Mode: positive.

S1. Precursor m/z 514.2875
70.0652 32 C4H8N+
72.0808 10 C4H10N+
86.0964 100 C5H12N+
125.0708 4
136.0758 4
143.1179 4
183.1494 8 C10H19N2O+
185.0922 38 C8H13N2O3+
189.1234 5 C8H17N2O3+
196.0605 14 C9H10NO4+
199.1807 9 C11H23N2O+
211.1443 5 C11H19N2O2+
213.0872 50 C9H13N2O4+
266.1141 6 C12H16N3O4+
270.1454 4 C12H20N3O4+
284.1247 34 C12H18N3O5+
308.1609 8 C15H22N3O4+
326.1711 61 C15H24N3O5+ (C8H16N2O3 lost)
355.1972 4
383.1926 9 C17H27N4O6+ (C6H13NO2 lost)
411.2602 4
439.2550 8 C21H35N4O6+ (C2H5NO2 lost)
Assignment: C23H40N5O8+; most likely C23H39N5O8 as [M+H]+. No structure assigned. Eluted at 223 s.

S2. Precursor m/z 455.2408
70.0655 31 C4H8N+
72.0812 14 C4H10N+
83.0609 5 C4H7N2+
84.0813 7 C5H10N+
86.0969 15 C5H12N+
110.0720 100 C5H8N3+
111.0755 21
116.0715 5 C5H10NO2+
129.1031 13 C6H13N2O+
159.0929 22
160.0964 13 C7H14NO3+
165.0784 7
169.1352 5
183.1510 14
246.1840 7
296.1541 10
297.1569 23 C13H21N4O4+ (C10H10N2 lost)
301.1578 6
302.1613 13 C15H20N5O2+ (C8H11NO2 lost)
319.1873 7 C15H23N6O2+ (C8H8O2 lost)
324.1492 8 C22H18N3+ (CH13N3O4 lost)
325.1519 23
Assignment: C23H31N6O4+; most likely C23H30N6O4 as [M+H]+. No structure assigned. Eluted at 220 s.
Possible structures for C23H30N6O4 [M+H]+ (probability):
CCC(C)C(NC(=O)C(Cc1c[nH]c2ccccc12)NC(=O)C(N)Cc1cnc[nH]1)C(=O)O: 11%
CC(C)CC(NC(=O)C(Cc1c[nH]c2ccccc12)NC(=O)C(N)Cc1cnc[nH]1)C(=O)O: 7%
something else: 82%

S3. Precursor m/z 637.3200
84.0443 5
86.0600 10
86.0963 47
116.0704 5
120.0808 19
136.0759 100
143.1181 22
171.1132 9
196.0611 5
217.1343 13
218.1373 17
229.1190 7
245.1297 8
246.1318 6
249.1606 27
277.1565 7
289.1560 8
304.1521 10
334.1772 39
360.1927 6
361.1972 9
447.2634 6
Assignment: Small ions: 171.1132 C8H15N2O2+, 143.1181 C7H15N2O+, 136.0759 C8H10NO+, 120.0808 C8H10N+, 86.0963 C5H12N+, 86.0600 C4H8NO+. Commonly read as 136.0759 (tyrosine immonium), 120.0808 (phenylalanine immonium), 86.0963 (leucine or isoleucine immonium), though other structures fit. Eluted at 226 s.

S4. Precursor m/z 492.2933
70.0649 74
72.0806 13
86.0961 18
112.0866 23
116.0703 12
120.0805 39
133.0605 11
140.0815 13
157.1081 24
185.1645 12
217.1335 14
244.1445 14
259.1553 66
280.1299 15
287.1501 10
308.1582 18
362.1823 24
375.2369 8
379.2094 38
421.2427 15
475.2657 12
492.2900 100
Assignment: Losses from the precursor: NH3 to 475.2657. Small ions: 157.1081 C6H13N4O+, 140.0815 C6H10N3O+, 120.0805 C8H10N+, 116.0703 C5H10NO2+, 112.0866 C5H10N3+, 86.0961 C5H12N+, 72.0806 C4H10N+, 70.0649 C4H8N+. Commonly read as 120.0805 (phenylalanine immonium), 86.0961 (leucine or isoleucine immonium), 70.0649 (proline immonium), though other structures fit. Eluted at 219 s.

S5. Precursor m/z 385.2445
70.0651 13 C4H8N+
72.0807 8 C4H10N+
73.0648 1
86.0964 17 C5H12N+
87.0440 13 C4H7O2+
89.0597 100
103.0754 2
116.0707 8 C5H10NO2+
120.0809 1
122.0713 1
129.1024 4
131.0705 2
133.0861 35
136.0762 2
143.1181 3
147.1018 2
167.0933 2
175.1197 2
177.1125 4
272.1364 2
272.1723 2
283.1770 1
Assignment: Tentative composition C18H33N4O5+. May be an in-source fragment. Eluted at 224 s.

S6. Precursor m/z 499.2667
70.0651 100 C4H8N+
72.0807 83 C4H10N+
86.0964 89 C5H12N+
110.0713 32 C5H8N3+
116.0707 60 C5H10NO2+
129.1023 56 C6H13N2O+
169.1339 27 C9H17N2O+
183.1498 64 C10H19N2O+
184.1530 37
197.1654 55 C11H21N2O+
211.1448 37 C11H19N2O2+
212.1478 36
232.1090 33 C12H14N3O2+
251.1509 27 C12H19N4O2+
259.1200 68 C13H15N4O2+
270.0886 78 C16H14O4+•
285.1573 31 C14H23NO5+•
332.2094 37
356.2307 82
372.2051 58
384.2262 43 C20H28N6O2+•
400.2004 56
Assignment: Tentative composition C25H35N6O5+. Another ion of the same compound would help confirm this. Eluted at 223 s.

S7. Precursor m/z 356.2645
68.0495 1
69.0698 1
70.0650 9
72.0807 9
86.0599 3
86.0964 11
87.0439 7 C4H7O2+
89.0596 100 C4H9O2+
101.0595 3
103.0753 9 C5H11O2+
110.0712 3
120.0810 4
131.0705 2
131.0815 2
133.0860 50
147.1018 8 C7H15O3+
151.0965 2
177.1125 6 C8H17O4+ (C8H21NO3 lost)
191.1283 3
195.1230 3
209.1391 3
311.2082 6
Assignment: Tentative composition C16H38NO7+. Class: Organooxygen compounds. Eluted at 225 s.

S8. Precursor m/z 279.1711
69.0703 12 C5H9+
70.0655 1
86.0970 100 C5H12N+ (C10H11NO3 lost)
120.0817 11 C8H10N+ (C7H13NO3 lost)
149.0245 2
166.0877 3
219.0594 2
Assignment: [M+H]+ of C15H22N2O3; probably H-Leu-Phe-OH, CC(C)CC(N)C(=O)NC(Cc1ccccc1)C(=O)O or a near isomer. Class: Carboxylic acids and derivatives. Eluted at 224 s.
Possible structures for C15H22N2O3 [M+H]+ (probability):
H-Leu-Phe-OH, CC(C)CC(N)C(=O)NC(Cc1ccccc1)C(=O)O: 34%
H-Ile-Phe, CCC(C)C(N)C(=O)NC(Cc1ccccc1)C(=O)O: 6%
something else: 60%

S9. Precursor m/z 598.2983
86.0597 10 C4H8NO+
86.0962 22 C5H12N+
112.0867 26 C5H10N3+
115.0865 11 C5H11N2O+
120.0805 48 C8H10N+
140.0816 17 C6H10N3O+
157.1083 17 C6H13N4O+
166.0864 11 C9H12NO2+
182.0451 17 C8H8NO4+
183.1490 11 C10H19N2O+
199.1080 15 C9H15N2O3+
226.1194 12 C10H16N3O3+
227.1035 11
241.1299 100 C10H17N4O3+
263.0700 38 C17H11O3+
269.1252 37 C11H17N4O4+
286.1512 19 C11H20N5O4+
334.1069 34 C20H16NO4+
434.2046 23 C20H28N5O6+ (C9H12N2O lost)
451.2307 49 C20H31N6O6+ (C9H9NO lost)
581.2741 14 C29H37N6O7+ (NH3 lost)
598.3010 90 C29H40N7O7+ precursor
Assignment: Tentative composition C29H40N7O7+. Eluted at 230 s.

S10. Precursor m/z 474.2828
70.0651 100 C4H8N+
71.0685 8
72.0807 18 C4H10N+
86.0964 18 C5H12N+
112.0870 9 C5H10N3+
120.0808 19 C8H10N+
125.0712 8 C6H9N2O+
130.0652 8 C9H8N+
157.1086 15 C6H13N4O+
159.0918 29 C10H11N2+
167.0819 10 C8H11N2O2+
173.1287 8 C8H17N2O2+
184.1084 11 C8H14N3O2+
212.1034 50 C9H14N3O3+
234.1244 12 C12H16N3O2+
259.1082 20 C14H15N2O3+
276.1352 10 C14H18N3O3+ (C9H18N4O lost)
299.1704 10
300.1725 12
346.1776 8 C18H24N3O4+ (C5H12N4 lost)
362.2015 8
363.2038 11 C18H27N4O4+ (C5H9N3 lost)
Assignment: C23H36N7O4+; most likely C23H35N7O4 as [M+H]+. No structure assigned. This scan alone may not settle the call. Eluted at 219 s.

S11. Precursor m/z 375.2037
70.0651 5 C4H8N+
72.0807 6 C4H10N+
86.0600 2
86.0963 11 C5H12N+
130.0650 34 C9H8N+
132.0807 17 C9H10N+
141.1021 3
144.0807 12 C10H10N+
145.0758 3
159.0916 100 C10H11N2+
168.0809 4
170.0600 45 C11H8NO+
187.0865 16 C11H11N2O+ (C8H16N2O3 lost)
189.1234 3
198.1277 3
200.1434 21 C14H18N+ (C5H9N3O4 lost)
210.1276 3
227.1542 7 C15H19N2+ (C4H8N2O4 lost)
255.1491 27 C16H19N2O+ (C3H8N2O3 lost)
272.1757 27 C16H22N3O+ (C3H5NO3 lost)
283.1436 3
300.1708 2
Assignment: [M+H]+ of C19H26N4O4; a weak lead is CCC(C)C(NC(=O)C(N)Cc1c[nH]c2ccccc12)C(=O)NCC(=O)O or something close to it. Eluted at 226 s.

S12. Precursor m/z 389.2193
69.0699 3
70.0652 6 C4H8N+
72.0808 4
86.0965 62 C5H12N+
130.0653 36 C9H8N+
132.0809 20 C9H10N+
141.1024 13 C7H13N2O+
143.1182 5 C7H15N2O+
144.0809 15 C10H10N+
145.0762 7 C9H9N2+
159.0919 100 C10H11N2+
170.0604 47 C11H8NO+
187.0869 42 C11H11N2O+
198.1283 6 C14H16N+ (C6H13N3O4 lost)
200.1438 32 C14H18N+ (C6H11N3O4 lost)
203.1395 6 C9H19N2O3+ (C11H10N2O lost)
210.1283 8 C15H16N+ (C5H13N3O4 lost)
227.1547 20 C15H19N2+ (C5H10N2O4 lost)
255.1497 46 C16H19N2O+ (C4H10N2O3 lost)
272.1765 82 C16H22N3O+ (C4H7NO3 lost)
283.1451 4 C17H19N2O2+ (C3H10N2O2 lost)
300.1716 5 C17H22N3O2+ (C3H7NO2 lost)
Assignment: [M+H]+ of C20H28N4O4; a weak lead is CC(C)CC(NC(=O)C(N)Cc1c[nH]c2ccccc12)C(=O)NC(C)C(=O)O or something close to it. Eluted at 229 s.
Possible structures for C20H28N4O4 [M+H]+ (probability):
CC(C)CC(NC(=O)C(N)Cc1c[nH]c2ccccc12)C(=O)NC(C)C(=O)O: 32%
CCC(C)C(NC(=O)C(N)Cc1c[nH]c2ccccc12)C(=O)NC(C)C(=O)O: 5%
something else: 63%

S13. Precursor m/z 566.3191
84.0809 5 C5H10N+
86.0600 6 C4H8NO+
86.0964 22 C5H12N+
110.0713 16 C5H8N3+
120.0808 16 C8H10N+
136.0758 13 C8H10NO+
143.1180 46 C7H15N2O+
165.0546 5 C9H9O3+
171.1130 17 C8H15N2O2+
182.0813 17 C9H12NO3+
187.1443 100 C9H19N2O2+
201.1232 6 C9H17N2O3+
215.1393 63 C10H19N2O3+
219.1496 5 C13H19N2O+
223.1556 14 C11H19N4O+
251.1503 14 C12H19N4O2+
281.1500 14 C14H21N2O4+
286.1767 80 C13H24N3O4+
338.1826 6 C15H24N5O4+
346.2238 7
357.2495 9 C17H33N4O4+
385.2451 16 C18H33N4O5+ (C9H11NO3 lost)
Assignment: C27H44N5O8+; most likely C27H43N5O8 as [M+H]+. No structure assigned. Eluted at 225 s.

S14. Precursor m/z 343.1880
60.0557 6
70.0651 100 C4H8N+
86.0964 6 C5H12N+
97.0760 7 C5H9N2+
98.0600 10 C5H8NO+
112.0869 21 C5H10N3+
113.0709 14 C5H9N2O+
114.1026 5 C5H12N3+
115.0866 8 C5H11N2O+
125.0710 7 C6H9N2O+
130.0652 6 C9H8N+
140.0819 9 C6H10N3O+
144.0809 5 C10H10N+ (C7H13N5O2 lost)
153.0659 4
157.0763 6 C10H9N2+ (C7H14N4O2 lost)
157.1084 38 C6H13N4O+ (C11H10N2O lost)
159.0918 12 C10H11N2+ (C7H12N4O2 lost)
211.1232 11 C14H15N2+ (C3H8N4O2 lost)
256.1447 11 C15H18N3O+ (C2H5N3O lost)
298.1666 6 C16H20N5O+ (CH3NO lost)
315.1930 18 C16H23N6O+ (CO lost)
343.1875 4 C17H23N6O2+ precursor
Assignment: Tentative composition C17H23N6O2+. Eluted at 219 s.

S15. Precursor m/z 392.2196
70.0650 100 C4H8N+
86.0962 2
136.0757 34 C8H10NO+
233.1288 38 C13H17N2O2+ (C7H13NO3 lost)
261.1238 8 C14H17N2O3+ (C6H13NO2 lost)
295.1659 7 C15H23N2O4+ (C5H7NO lost)
392.2192 1 C20H30N3O5+ precursor
Assignment: [M+H]+ of C20H29N3O5; a weak lead is Pro-Tyr-Ile, CCC(C)C(NC(=O)C(Cc1ccc(O)cc1)NC(=O)C1CCCN1)C(=O)O or something close to it. Eluted at 221 s.
Possible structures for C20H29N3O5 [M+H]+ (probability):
Pro-Tyr-Leu, CC(C)CC(NC(=O)C(Cc1ccc(O)cc1)NC(=O)C1CCCN1)C(=O)O: 22%
Pro-Tyr-Ile, CCC(C)C(NC(=O)C(Cc1ccc(O)cc1)NC(=O)C1CCCN1)C(=O)O: 16%
something else: 62%

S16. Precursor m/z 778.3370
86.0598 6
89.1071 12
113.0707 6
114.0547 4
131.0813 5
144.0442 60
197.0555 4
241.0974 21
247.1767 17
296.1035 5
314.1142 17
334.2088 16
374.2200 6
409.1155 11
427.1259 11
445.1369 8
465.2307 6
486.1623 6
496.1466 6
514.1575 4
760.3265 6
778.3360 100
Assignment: Small ions: 131.0813 C5H11N2O2+, 114.0547 C5H8NO2+, 113.0707 C5H9N2O+, 89.1071 C4H13N2+, 86.0598 C4H8NO+. Eluted at 218 s.

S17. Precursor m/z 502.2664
70.0650 95 C4H8N+
72.0807 32 C4H10N+
84.0443 10 C4H6NO+
84.0807 21 C5H10N+
86.0963 79 C5H12N+
116.0706 38 C5H10NO2+
120.0809 28 C8H10N+
125.0710 52 C6H9N2O+
129.1023 39 C6H13N2O+
143.1179 9 C7H15N2O+
159.0920 24 C10H11N2+
185.1652 15 C10H21N2O+
222.1246 24 C11H16N3O2+
240.1353 31 C11H18N3O3+
241.1350 10
256.1454 67 C15H18N3O+
258.1609 16 C15H20N3O+
263.1400 30 C14H19N2O3+
284.1408 100 C18H20O3+•
369.1938 20
383.2101 19
387.2051 39
Assignment: C25H36N5O6+; most likely C25H35N5O6 as [M+H]+. No structure assigned. This scan alone may not settle the call. Eluted at 227 s.
Possible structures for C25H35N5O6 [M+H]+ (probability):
NCCCCC(NC(=O)C1CCC(=O)N1)C(=O)NC(Cc1ccccc1)C(=O)N1CCCC1C(=O)O (in silico): 16%
something else: 84%

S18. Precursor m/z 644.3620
84.0438 66 C4H6NO+
86.0595 12 C4H8NO+
86.0958 94 C5H12N+
101.0703 79 C4H9N2O+
129.1015 16 C6H13N2O+
133.0599 8
175.1067 13
201.1228 19 C9H17N2O3+
214.1543 11 C10H20N3O2+
229.1173 24 C8H15N5O3+•
240.1330 18 C9H16N6O2+•
242.1485 9
244.0914 28 C7H12N6O4+•
246.1438 9
258.1435 12 C9H18N6O3+•
288.1914 9 C13H26N3O4+
329.2165 20 C13H27N7O3+•
357.1746 100
357.2135 12
442.2638 10
456.2790 14
470.2593 24
Assignment: Tentative composition C28H50N7O10+. Eluted at 229 s.

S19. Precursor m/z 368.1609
70.0651 1
72.0807 1
85.0396 2
91.0542 5 C7H7+
98.0600 1
119.0492 7 C8H7O+
120.0808 1
130.0653 2
132.0810 1
136.0759 100 C8H10NO+
144.0809 2
146.0603 8 C9H8NO+
159.0920 3
188.0712 46 C11H10NO2+ (C9H12N2O2 lost)
191.0820 2
205.0979 10 C11H13N2O2+ (C9H9NO2 lost)
260.1081 2
Assignment: [M+H]+ of C20H21N3O4; probably YW dipeptide, NC(Cc1ccc(O)cc1)C(=O)NC(Cc1c[nH]c2ccccc12)C(=O)O or a near isomer. Class: Carboxylic acids and derivatives. Eluted at 221 s.
Possible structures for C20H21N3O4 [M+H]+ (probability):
YW dipeptide, NC(Cc1ccc(O)cc1)C(=O)NC(Cc1c[nH]c2ccccc12)C(=O)O: 75%
something else: 25%

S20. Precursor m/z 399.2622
70.0652 100 C4H8N+
72.0808 8 C4H10N+
86.0965 29 C5H12N+
103.0390 10 C4H7O3+
116.0707 16 C5H10NO2+
125.0711 10 C6H9N2O+
130.0653 16 C9H8N+
132.0810 2
157.1338 4
159.0919 24 C10H11N2+
170.0604 15 C11H8NO+
183.1122 2
183.1496 57 C10H19N2O+
189.1236 8 C8H17N2O3+
199.1808 5 C11H23N2O+
211.1446 18 C11H19N2O2+ (C8H16N2O3 lost)
213.1239 29 C10H17N2O3+ (C9H18N2O2 lost)
227.1760 2
229.1552 3
239.1183 7
256.1449 12
284.1402 7
Assignment: Tentative composition C19H35N4O5+. This scan alone may not settle the call. Eluted at 228 s.

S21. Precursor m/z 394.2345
70.0651 6 C4H8N+
72.0807 9 C4H10N+
84.0444 1
86.0964 31 C5H12N+
91.0542 1
102.0550 2
116.0707 4
118.0863 2
119.0493 2
120.0809 23 C8H10N+
136.0759 100 C8H10NO+
183.1135 2
186.0920 2
229.1195 2
231.1713 4
235.1452 4
249.1253 6
249.1608 33 C14H21N2O2+ (C6H11NO3 lost)
277.1198 2
277.1563 4
281.1516 1
Assignment: C20H32N3O5+; most likely C20H31N3O5 as [M+H]+. No structure assigned. Eluted at 228 s.
Possible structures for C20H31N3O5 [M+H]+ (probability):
Tyr-Val-Leu, CC(C)CC(NC(=O)C(NC(=O)C(N)Cc1ccc(O)cc1)C(C)C)C(=O)O: 7%
Val-Tyr-Ile, CCC(C)C(NC(=O)C(Cc1ccc(O)cc1)NC(=O)C(N)C(C)C)C(=O)O: 3%
something else: 90%

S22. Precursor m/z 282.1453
58.0652 10 C3H8N+
109.0522 2
118.0862 5 C5H12NO2+ (C8H8N2O2 lost)
119.0604 33 C7H7N2+ (C6H13NO4 lost)
122.0601 2
134.0601 3
137.0710 7 C7H9N2O+ (C6H11NO3 lost)
138.0549 1
147.0553 9 C8H7N2O+ (C5H13NO3 lost)
148.0393 3
148.0631 6
149.0476 1
149.0709 36 C8H9N2O+ (C5H11NO3 lost)
150.0550 14 C8H8NO2+ (C5H12N2O2 lost)
152.0706 9 C8H10NO2+ (C5H10N2O2 lost)
153.0784 1
164.0581 3
165.0659 100 C8H9N2O2+ (C5H11NO2 lost)
166.0738 6
167.0816 6 C8H11N2O2+ (C5H9NO2 lost)
177.0897 1
282.1449 29 C13H20N3O4+ precursor
Assignment: Tentative composition C13H20N3O4+. Eluted at 224 s.

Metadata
Species: Burkholderia
Instrument: Orbitrap ID-X
Study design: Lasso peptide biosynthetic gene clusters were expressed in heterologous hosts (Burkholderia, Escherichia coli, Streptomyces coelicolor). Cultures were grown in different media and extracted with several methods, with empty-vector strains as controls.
Extract: XAD resin
Genotype: empty vector control
Method: Orbitrap ID-X LC-MS/MS
Dataset: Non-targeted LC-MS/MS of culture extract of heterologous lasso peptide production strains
